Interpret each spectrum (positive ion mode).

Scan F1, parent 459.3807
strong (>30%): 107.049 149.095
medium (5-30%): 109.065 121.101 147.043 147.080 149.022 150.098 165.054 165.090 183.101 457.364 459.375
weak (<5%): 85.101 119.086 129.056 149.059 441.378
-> Tentative formulas, best first: C30H51O3+ 0.69; C25H51N2O5+ 0.22. Under C30H51O3+: fragment formulas: 183.101 C10H15O3+, 165.090 C10H13O2+, 165.054 C9H9O3+, 149.095 C10H13O+, 149.022 C8H5O3+, 147.080 C10H11O+, 147.043 C9H7O2+, 129.056 C6H9O3+, 121.101 C9H13+, 109.065 C7H9O+, 107.049 C7H7O+. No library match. It comes off at 956 s.

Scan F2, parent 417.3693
strong (>30%): 95.086 [C7H11+] 123.080 [C8H11O+] 141.090 [C8H13O2+]
medium (5-30%): 81.074 83.088 97.104 97.112 107.087 [C8H11+] 109.065 [C7H9O+] 109.100 [C8H13+] 111.118 [C8H15+] 127.075 [C7H11O2+] 137.132 [C10H17+] 142.093 149.023 277.288 [C20H37+] 389.372 [C27H49O+] 417.369 [precursor]
-> Ion formula probably C28H49O2+. Estimated probability 0.83. It comes off at 963 s.

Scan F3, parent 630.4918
strong (>30%): 241.070 [C11H13O6+] 297.132 [C15H21O6+]
medium (5-30%): 151.075 [C9H11O2+] 169.050 [C8H9O4+] 195.064 [C10H11O4+] 197.080 [C10H13O4+] 221.043 [C11H9O5+] 223.059 [C11H11O5+] 239.054 [C11H11O6+] 242.073 295.117 [C15H19O6+] 298.135 313.125 315.143 [C15H23O7+] 369.189 371.204 425.254 427.269
-> Ion formula probably C35H68NO8+. Estimated probability 0.56. It comes off at 954 s.

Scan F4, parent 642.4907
strong (>30%): 229.070 [C10H13O6+] 253.070 [C12H13O6+] 309.132 [C16H21O6+] 383.206
medium (5-30%): 163.075 [C10H11O2+] 181.049 [C9H9O4+] 193.049 [C10H9O4+] 209.079 [C11H13O4+] 211.059 [C10H11O5+] 213.075 [C10H13O5+] 230.072 235.060 [C12H11O5+] 254.073 310.136 327.143 [C16H23O7+] 341.195 [C18H29O6+] 384.208 426.322 [C24H44NO5+]
-> Likely formula C36H64O8 ([M+NH4]+, ion C36H68NO8+). Estimated probability 0.79. It comes off at 974 s.

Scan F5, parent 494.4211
strong (>30%): 165.090 [C10H13O2+] 443.387 475.399 476.401
medium (5-30%): 97.102 [C7H13+] 119.086 [C9H11+] 121.101 [C9H13+] 147.079 [C10H11O+] 149.095 [C10H13O+] 163.075 [C10H11O2+] 166.093 167.103 171.014 397.379 [C29H49+] 415.395 [C29H51O+] 444.389 477.401 478.406
-> Ion formula probably C30H56NO4+. This scan alone may not settle the call. Estimated probability 0.80. It comes off at 965 s.

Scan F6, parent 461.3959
strong (>30%): 109.065 [C7H9O+] 147.080 [C10H11O+] 165.090 [C10H13O2+] 183.100 [C10H15O3+] 461.396 [precursor]
medium (5-30%): 83.086 [C6H11+] 97.102 [C7H13+] 107.050 [C7H7O+] 110.069 111.117 [C8H15+] 119.084 [C9H11+] 137.096 [C9H13O+] 148.082 149.096 [C10H13O+] 166.094 184.103 415.390 [C29H51O+] 443.386 [C30H51O2+]
-> Ion formula probably C30H53O3+. This scan alone may not settle the call. Estimated probability 0.60. It comes off at 965 s.

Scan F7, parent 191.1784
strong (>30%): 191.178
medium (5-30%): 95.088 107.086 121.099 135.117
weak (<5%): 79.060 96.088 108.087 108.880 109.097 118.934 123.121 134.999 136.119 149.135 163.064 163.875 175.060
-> The ion is C14H23+. This scan alone may not settle the call. It comes off at 979 s.

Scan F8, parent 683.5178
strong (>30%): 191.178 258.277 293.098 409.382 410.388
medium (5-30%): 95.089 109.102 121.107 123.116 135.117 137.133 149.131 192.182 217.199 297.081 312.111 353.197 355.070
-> Low-mass fragments fit 137.133 C10H17+, 109.102 C8H13+. Formula: undetermined. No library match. It comes off at 983 s.

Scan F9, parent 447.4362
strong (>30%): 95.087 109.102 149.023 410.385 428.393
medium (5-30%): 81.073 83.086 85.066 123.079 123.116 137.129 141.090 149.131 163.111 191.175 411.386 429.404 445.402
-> Ion formula probably C30H56NO+. What was isolated is the M+1 isotope of that ion. Estimated probability 0.79. It comes off at 957 s.

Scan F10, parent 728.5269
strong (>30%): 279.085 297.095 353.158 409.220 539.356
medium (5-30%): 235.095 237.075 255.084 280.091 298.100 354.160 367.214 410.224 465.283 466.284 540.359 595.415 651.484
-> Tentative formulas, best first: C40H75NO8P+ 0.19. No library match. It comes off at 958 s.

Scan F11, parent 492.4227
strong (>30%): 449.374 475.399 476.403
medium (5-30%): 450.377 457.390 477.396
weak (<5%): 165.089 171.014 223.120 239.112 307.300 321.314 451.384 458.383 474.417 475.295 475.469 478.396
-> Losses from the precursor: NH3 to 475.399. Tentative formulas, best first: C27H58NO6+ 0.51. If right, neutral C27H54O6, [M+NH4]+. Under C27H58NO6+: fragments: 475.399 C27H55O6+, 457.390 C27H53O5+. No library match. It comes off at 973 s.

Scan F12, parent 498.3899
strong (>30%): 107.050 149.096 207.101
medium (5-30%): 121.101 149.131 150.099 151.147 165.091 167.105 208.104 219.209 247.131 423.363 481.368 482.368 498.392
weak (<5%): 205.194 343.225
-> Tentative formulas, best first: C27H52N3O5+ 0.14. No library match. It comes off at 950 s.

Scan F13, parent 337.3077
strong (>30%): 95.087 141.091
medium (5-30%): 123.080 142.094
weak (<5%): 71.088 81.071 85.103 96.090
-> Tentative formulas, best first: C22H41O2+ 0.58. Under C22H41O2+: main product ions: 141.091 C8H13O2+, 123.080 C8H11O+, 95.087 C7H11+. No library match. It comes off at 948 s.

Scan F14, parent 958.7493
strong (>30%): 742.670 760.681 [C48H90NO5+] 761.685 778.692 [C48H92NO6+] 922.732 [C54H100NO10+] 923.737
medium (5-30%): 259.206 [C18H27O+] 276.230 [C18H30NO+] 277.215 [C18H29O2+] 294.241 [C18H32NO2+] 743.678 [C45H91O7+] 762.690 779.690 [C52H91O4+] 924.737
weak (<5%): 466.458 [C30H60NO2+] 744.685 761.777 780.705
-> Ion formula probably C54H104NO12+. It comes off at 972 s.

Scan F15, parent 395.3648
strong (>30%): 395.366 [precursor]
medium (5-30%): 95.087 [C7H11+] 109.102 [C8H13+] 135.116 [C10H15+] 137.131 [C10H17+] 149.131 [C11H17+] 161.132 [C12H17+] 163.146 [C12H19+] 175.146 [C13H19+] 177.161 [C13H21+] 189.163 [C14H21+] 203.178 [C15H23+] 215.178 [C16H23+] 229.192 [C17H25+] 255.210 [C19H27+] 257.224 [C19H29+] 297.256 [C22H33+] 313.287 [C23H37+]
-> Ion formula probably C29H47+. Estimated probability 0.60. It comes off at 953 s.

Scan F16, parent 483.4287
strong (>30%): 109.103 [C8H13+] 123.080 [C8H11O+] 137.096 [C9H13O+] 155.106 177.163 [C13H21+] 203.177 217.195 [C16H25+] 245.190 [C17H25O+] 245.222 407.368 [C30H47+] 409.384 [C30H49+] 425.376 [C30H49O+]
medium (5-30%): 95.085 [C7H11+] 121.101 [C9H13+] 163.147 [C12H19+] 191.179 [C14H23+] 301.249 [C21H33O+] 423.355
-> Ion formula probably C32H55N2O+. This ion alone may not settle the call. Estimated probability 0.58. It comes off at 947 s.

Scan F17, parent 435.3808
strong (>30%): 151.111 [C10H15O+] 169.121 [C10H17O2+]
medium (5-30%): 95.086 [C7H11+] 109.101 [C8H13+] 123.081 [C8H11O+] 123.116 [C9H15+] 133.101 [C10H13+] 141.090 [C8H13O2+] 152.114 395.365
weak (<5%): 81.035 81.072 83.087 95.050 97.102 111.117 249.258 435.384 [precursor]
-> The ion is C28H51O3+. This scan alone may not settle the call. Estimated probability 0.91. It comes off at 952 s.

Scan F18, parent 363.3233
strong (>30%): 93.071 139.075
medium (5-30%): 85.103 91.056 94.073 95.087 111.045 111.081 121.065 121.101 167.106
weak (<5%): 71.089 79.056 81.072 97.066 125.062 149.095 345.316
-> Tentative formulas, best first: C24H43O2+ 0.88. Under C24H43O2+: fragment formulas: 167.106 C10H15O2+, 139.075 C8H11O2+, 121.101 C9H13+, 121.065 C8H9O+, 111.081 C7H11O+, 111.045 C6H7O2+, 95.087 C7H11+, 93.071 C7H9+. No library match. It comes off at 978 s.

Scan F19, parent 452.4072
strong (>30%): 119.086 [C9H11+] 165.090 [C10H13O2+] 417.373 [C28H49O2+]
medium (5-30%): 111.045 [C6H7O2+] 123.044 [C7H7O2+] 123.080 [C8H11O+] 147.080 [C10H11O+] 166.093 418.375
weak (<5%): 91.056 93.072 120.089 121.100 137.058 137.096 [C9H13O+] 148.084 167.103 295.296 [C20H39O+]
-> Likely formula C28H50O3 ([M+NH4]+, ion C28H54NO3+). This scan alone may not settle the call. Estimated probability 0.76. It comes off at 969 s.

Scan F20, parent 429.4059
strong (>30%): 343.336 [C25H43+] 427.391 429.409 [precursor]
medium (5-30%): 95.086 [C7H11+] 109.102 [C8H13+] 121.101 [C9H13+] 123.118 [C9H15+] 135.118 [C10H15+] 137.134 [C10H17+] 139.111 [C9H15O+] 149.132 [C11H17+] 163.148 [C12H19+] 191.178 [C14H23+] 217.192 [C16H25+] 235.203 [C16H27O+] 249.220 [C17H29O+] 344.337 409.382
-> Ion formula probably C30H53O+. This ion alone may not settle the call. Estimated probability 0.76. It comes off at 970 s.

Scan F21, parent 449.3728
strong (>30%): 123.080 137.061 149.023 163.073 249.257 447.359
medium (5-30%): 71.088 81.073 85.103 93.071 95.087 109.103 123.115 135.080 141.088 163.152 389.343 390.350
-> Ion formula probably C30H50NaO+. This ion alone may not settle the call. It comes off at 984 s.

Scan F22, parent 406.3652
strong (>30%): 95.086 [C7H11+] 123.080 [C8H11O+] 141.091 [C8H13O2+] 191.179 [C14H23+]
medium (5-30%): 81.072 97.102 [C7H13+] 109.101 [C8H13+] 121.101 [C9H13+] 123.117 [C9H15+] 137.132 [C10H17+] 149.132 [C11H17+] 163.147 [C12H19+] 189.162 [C14H21+] 203.179 [C15H23+] 205.193 [C15H25+] 217.194 [C16H25+] 219.209 [C16H27+] 249.255 [C18H33+]
-> Likely formula C26H44O2 ([M+NH4]+, ion C26H48NO2+). Estimated probability 0.89. It comes off at 979 s.

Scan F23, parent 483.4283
strong (>30%): 191.179 [C14H23+] 203.178 [C15H23+] 217.195 [C16H25+] 407.370 [C30H47+] 409.381 [C30H49+] 425.376 [C30H49O+]
medium (5-30%): 95.085 [C7H11+] 109.102 [C8H13+] 121.101 [C9H13+] 123.120 149.134 [C11H17+] 161.131 [C12H17+] 163.147 [C12H19+] 177.162 [C13H21+] 189.161 [C14H21+] 205.192 325.288 [C24H37+] 426.379
-> Ion formula probably C32H55N2O+. This ion alone may not settle the call. Estimated probability 0.72. It comes off at 971 s.

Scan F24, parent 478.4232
strong (>30%): 119.086 [C9H11+] 147.080 [C10H11O+] 165.090 [C10H13O2+] 415.392 [C29H51O+] 443.387 [C30H51O2+] 444.390
medium (5-30%): 93.072 95.087 [C7H11+] 97.102 [C7H13+] 123.079 [C8H11O+] 141.091 [C8H13O2+] 148.084 149.094 [C10H13O+] 166.093 167.106 [C10H15O2+] 416.395 417.374 [C28H49O2+] 445.401
-> Ion formula probably C30H56NO3+. Estimated probability 0.65. It comes off at 968 s.

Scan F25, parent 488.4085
strong (>30%): 411.361 [C29H47O+] 453.372 [C31H49O2+] 471.383 [C31H51O3+] 472.386
medium (5-30%): 95.087 [C7H11+] 121.100 [C9H13+] 135.117 [C10H15+] 147.116 [C11H15+] 149.131 [C11H17+] 383.366 [C28H47+] 384.367 393.350 [C29H45+] 394.355 409.382 [C30H49+] 412.366 454.375 473.387
weak (<5%): 163.147 [C12H19+]
-> Likely formula C31H50O3 ([M+NH4]+, ion C31H54NO3+). Estimated probability 0.85. It comes off at 951 s.

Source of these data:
Organism or sample type: Euphorbia milii
Mass spectrometer: Maxis II q-TOF
Preparation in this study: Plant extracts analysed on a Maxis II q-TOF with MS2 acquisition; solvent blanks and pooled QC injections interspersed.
Material: stem
Title: Various plant parts
